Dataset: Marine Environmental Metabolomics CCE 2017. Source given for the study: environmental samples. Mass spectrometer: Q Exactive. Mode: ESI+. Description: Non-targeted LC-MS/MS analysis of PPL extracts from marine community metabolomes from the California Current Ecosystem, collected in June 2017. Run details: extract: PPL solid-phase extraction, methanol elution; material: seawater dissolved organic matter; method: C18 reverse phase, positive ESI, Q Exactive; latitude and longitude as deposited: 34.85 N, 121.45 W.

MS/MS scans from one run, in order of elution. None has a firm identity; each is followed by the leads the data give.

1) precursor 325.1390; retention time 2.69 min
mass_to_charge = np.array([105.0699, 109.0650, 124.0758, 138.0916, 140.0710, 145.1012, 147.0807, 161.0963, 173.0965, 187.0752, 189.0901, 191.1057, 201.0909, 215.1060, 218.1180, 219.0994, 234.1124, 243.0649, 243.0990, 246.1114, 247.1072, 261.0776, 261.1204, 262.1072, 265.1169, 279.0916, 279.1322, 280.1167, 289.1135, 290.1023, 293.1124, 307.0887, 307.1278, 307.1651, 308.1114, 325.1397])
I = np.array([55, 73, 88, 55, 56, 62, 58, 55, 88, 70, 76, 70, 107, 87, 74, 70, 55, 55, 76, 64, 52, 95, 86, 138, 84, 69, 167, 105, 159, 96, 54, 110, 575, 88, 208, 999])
Fragments with one fitting formula: 140.0710 C7H10NO2+, 138.0916 C8H12NO+, 124.0758 C7H10NO+, 109.0650 C7H9O+, 105.0699 C8H9+. Formula: undetermined. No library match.

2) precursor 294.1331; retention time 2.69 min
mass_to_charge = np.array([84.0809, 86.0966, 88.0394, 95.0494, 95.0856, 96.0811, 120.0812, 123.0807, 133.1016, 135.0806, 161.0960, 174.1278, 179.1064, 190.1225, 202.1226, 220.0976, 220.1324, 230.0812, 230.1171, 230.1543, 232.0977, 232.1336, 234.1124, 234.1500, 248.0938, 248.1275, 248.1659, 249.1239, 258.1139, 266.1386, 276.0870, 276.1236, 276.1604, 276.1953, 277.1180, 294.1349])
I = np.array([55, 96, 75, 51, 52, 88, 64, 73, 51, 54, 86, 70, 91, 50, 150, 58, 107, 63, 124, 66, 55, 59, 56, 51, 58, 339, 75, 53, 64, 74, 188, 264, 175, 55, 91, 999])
Fragments with one fitting formula: 174.1278 C12H16N+, 135.0806 C9H11O+, 123.0807 C8H11O+, 120.0812 C8H10N+, 96.0811 C6H10N+, 95.0856 C7H11+, 95.0494 C6H7O+, 88.0394 C3H6NO2+, 86.0966 C5H12N+, 84.0809 C5H10N+. Formula: undetermined. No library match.

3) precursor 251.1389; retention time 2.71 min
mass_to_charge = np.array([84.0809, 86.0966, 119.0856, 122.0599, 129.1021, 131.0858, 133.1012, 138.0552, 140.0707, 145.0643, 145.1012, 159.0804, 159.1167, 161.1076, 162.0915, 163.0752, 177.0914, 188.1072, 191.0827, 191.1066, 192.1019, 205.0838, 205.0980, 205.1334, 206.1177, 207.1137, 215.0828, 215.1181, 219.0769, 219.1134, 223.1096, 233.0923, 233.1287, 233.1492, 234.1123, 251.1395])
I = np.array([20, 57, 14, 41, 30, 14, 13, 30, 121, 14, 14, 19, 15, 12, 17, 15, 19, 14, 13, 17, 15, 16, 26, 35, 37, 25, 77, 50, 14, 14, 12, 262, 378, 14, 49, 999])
Fragments with one fitting formula: 140.0707 C7H10NO2+, 138.0552 C7H8NO2+, 129.1021 C6H13N2O+, 86.0966 C5H12N+, 84.0809 C5H10N+. Formula: undetermined. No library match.

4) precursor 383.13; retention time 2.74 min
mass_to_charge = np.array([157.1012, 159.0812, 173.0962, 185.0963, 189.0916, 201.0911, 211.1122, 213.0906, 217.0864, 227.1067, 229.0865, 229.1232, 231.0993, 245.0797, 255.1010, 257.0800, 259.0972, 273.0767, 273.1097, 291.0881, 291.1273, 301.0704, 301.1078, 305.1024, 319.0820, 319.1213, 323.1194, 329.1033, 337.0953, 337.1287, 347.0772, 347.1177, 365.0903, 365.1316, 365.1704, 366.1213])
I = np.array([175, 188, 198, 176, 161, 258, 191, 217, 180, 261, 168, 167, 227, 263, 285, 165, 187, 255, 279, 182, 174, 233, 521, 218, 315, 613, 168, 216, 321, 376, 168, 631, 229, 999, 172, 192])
Likely calcium adduct ion: CaC18H28O4Cl+. (p = 0.62)

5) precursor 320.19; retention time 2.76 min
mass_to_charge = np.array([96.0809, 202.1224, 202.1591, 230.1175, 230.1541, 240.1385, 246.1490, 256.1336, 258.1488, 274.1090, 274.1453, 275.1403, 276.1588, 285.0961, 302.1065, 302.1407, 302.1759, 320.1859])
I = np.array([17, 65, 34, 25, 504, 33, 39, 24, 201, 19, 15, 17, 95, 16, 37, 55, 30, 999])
Likely calcium adduct ion: CaC17H30NO2+. (p = 0.59)

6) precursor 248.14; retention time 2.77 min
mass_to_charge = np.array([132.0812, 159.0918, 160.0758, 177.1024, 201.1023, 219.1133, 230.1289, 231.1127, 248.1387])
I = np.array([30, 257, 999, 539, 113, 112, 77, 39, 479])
Fragments with one fitting formula: 159.0918 C10H11N2+. Formula: undetermined. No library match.

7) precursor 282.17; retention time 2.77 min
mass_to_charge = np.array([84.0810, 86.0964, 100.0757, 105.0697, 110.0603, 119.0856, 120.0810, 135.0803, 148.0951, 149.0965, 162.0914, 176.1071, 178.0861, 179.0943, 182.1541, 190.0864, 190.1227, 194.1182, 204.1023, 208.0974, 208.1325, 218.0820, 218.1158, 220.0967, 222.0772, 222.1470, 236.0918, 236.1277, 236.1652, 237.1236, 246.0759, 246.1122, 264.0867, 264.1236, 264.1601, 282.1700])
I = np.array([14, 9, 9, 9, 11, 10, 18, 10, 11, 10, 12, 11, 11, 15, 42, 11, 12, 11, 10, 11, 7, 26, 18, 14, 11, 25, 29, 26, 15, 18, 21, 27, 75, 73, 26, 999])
Fragments with one fitting formula: 149.0965 C10H13O+, 120.0810 C8H10N+, 119.0856 C9H11+, 110.0603 C6H8NO+, 105.0697 C8H9+, 100.0757 C5H10NO+, 86.0964 C5H12N+, 84.0810 C5H10N+. Formula: undetermined. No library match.

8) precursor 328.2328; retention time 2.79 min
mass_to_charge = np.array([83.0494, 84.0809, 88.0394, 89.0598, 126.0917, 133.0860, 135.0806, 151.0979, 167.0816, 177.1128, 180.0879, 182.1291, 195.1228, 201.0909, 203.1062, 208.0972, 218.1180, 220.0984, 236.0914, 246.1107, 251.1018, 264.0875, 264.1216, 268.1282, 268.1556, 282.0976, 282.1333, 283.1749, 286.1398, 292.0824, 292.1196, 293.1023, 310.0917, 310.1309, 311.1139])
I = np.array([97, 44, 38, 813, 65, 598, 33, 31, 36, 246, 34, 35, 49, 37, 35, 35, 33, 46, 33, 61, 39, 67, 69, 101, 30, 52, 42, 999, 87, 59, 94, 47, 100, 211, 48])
Fragments with one fitting formula: 126.0917 C7H12NO+, 89.0598 C4H9O2+, 83.0494 C5H7O+. Formula: undetermined. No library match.

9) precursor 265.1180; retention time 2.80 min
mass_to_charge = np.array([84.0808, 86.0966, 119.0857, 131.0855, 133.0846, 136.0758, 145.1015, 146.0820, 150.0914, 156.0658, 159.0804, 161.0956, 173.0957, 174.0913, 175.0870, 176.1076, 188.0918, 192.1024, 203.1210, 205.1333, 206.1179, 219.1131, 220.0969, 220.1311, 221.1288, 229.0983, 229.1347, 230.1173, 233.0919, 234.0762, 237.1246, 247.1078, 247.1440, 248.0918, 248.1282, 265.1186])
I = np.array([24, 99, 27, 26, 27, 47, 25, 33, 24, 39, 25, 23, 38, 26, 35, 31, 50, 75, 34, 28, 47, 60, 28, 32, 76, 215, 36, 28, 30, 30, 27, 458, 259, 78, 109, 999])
Fragments with one fitting formula: 156.0658 C7H10NO3+, 150.0914 C9H12NO+, 146.0820 C6H12NO3+, 136.0758 C8H10NO+, 131.0855 C10H11+, 119.0857 C9H11+, 86.0966 C5H12N+, 84.0808 C5H10N+. Formula: undetermined. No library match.

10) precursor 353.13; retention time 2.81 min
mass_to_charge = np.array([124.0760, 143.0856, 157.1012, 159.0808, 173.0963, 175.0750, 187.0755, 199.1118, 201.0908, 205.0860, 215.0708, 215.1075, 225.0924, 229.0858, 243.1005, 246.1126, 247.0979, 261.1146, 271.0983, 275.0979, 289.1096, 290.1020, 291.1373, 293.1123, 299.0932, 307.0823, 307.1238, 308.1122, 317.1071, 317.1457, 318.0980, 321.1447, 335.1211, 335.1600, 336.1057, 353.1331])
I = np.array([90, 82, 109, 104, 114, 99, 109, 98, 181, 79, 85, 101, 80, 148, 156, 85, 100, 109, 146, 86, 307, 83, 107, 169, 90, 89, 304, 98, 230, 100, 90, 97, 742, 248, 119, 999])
Likely calcium adduct ion: CaC16H26N2O2Cl+. (p = 0.71)

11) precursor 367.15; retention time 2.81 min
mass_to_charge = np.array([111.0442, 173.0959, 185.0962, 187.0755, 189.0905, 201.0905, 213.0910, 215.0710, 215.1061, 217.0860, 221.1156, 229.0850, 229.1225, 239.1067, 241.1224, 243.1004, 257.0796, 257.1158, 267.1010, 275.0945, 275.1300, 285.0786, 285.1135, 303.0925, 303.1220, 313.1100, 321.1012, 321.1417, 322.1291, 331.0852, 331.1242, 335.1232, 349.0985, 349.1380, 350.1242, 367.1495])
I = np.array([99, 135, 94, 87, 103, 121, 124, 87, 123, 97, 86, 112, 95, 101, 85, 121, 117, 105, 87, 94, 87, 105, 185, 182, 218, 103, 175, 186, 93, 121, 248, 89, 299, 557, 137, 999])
Fragments with one fitting formula: 111.0442 C6H7O2+. Formula: undetermined. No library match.

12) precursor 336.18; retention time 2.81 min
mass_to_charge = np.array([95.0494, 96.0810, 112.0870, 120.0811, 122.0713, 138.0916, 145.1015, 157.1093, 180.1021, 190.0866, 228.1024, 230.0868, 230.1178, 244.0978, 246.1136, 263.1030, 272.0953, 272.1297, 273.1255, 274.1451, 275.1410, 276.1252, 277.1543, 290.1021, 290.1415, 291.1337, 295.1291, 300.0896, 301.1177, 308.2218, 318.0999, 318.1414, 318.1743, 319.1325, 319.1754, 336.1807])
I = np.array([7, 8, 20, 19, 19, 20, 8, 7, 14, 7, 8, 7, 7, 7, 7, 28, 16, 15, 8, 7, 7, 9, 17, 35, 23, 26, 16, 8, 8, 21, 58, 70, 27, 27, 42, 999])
Fragments with one fitting formula: 138.0916 C8H12NO+, 122.0713 C6H8N3+, 120.0811 C8H10N+, 112.0870 C5H10N3+, 96.0810 C6H10N+, 95.0494 C6H7O+. Formula: undetermined. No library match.

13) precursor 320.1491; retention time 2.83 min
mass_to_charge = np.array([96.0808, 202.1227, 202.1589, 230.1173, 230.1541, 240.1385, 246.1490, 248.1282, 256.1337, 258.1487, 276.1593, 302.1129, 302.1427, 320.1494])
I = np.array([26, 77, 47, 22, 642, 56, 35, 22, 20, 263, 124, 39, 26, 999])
Formula: undetermined. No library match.

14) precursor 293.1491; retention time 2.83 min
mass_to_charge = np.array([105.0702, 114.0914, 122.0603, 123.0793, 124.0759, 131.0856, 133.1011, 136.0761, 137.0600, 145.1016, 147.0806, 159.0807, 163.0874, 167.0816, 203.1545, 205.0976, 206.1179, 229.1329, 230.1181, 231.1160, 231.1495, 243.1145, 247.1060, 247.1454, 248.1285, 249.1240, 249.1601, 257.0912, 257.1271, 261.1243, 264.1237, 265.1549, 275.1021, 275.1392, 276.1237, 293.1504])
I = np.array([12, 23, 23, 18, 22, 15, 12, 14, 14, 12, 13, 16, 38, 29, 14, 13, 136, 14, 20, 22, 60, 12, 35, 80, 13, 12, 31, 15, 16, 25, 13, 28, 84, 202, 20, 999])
Fragments with one fitting formula: 167.0816 C8H11N2O2+, 136.0761 C8H10NO+, 131.0856 C10H11+, 124.0759 C7H10NO+, 122.0603 C7H8NO+, 114.0914 C6H12NO+, 105.0702 C8H9+. Formula: undetermined. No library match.

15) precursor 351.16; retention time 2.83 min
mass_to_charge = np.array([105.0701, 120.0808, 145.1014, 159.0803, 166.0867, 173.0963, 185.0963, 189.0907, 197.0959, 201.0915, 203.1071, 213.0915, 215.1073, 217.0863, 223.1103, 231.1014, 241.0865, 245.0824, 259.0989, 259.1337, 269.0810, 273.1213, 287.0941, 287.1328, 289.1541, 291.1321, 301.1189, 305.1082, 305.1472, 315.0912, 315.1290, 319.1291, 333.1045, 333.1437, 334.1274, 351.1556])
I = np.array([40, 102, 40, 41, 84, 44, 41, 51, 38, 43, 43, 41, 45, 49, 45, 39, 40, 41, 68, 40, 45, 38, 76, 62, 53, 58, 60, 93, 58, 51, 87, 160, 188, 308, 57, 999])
Likely calcium adduct ion: CaC16H27N2O4+. (p = 0.63)

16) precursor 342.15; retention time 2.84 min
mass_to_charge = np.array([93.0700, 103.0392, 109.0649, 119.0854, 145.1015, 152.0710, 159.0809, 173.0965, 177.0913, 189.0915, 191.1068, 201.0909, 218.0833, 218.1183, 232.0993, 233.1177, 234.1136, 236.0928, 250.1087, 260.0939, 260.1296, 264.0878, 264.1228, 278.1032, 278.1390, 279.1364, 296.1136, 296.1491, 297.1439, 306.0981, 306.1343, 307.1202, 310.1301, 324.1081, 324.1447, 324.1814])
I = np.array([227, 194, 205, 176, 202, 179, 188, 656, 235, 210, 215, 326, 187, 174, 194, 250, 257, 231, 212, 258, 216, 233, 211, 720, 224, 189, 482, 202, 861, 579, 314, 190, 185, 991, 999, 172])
Likely calcium adduct ion: CaC11H30N2O5S+. (p = 0.66)
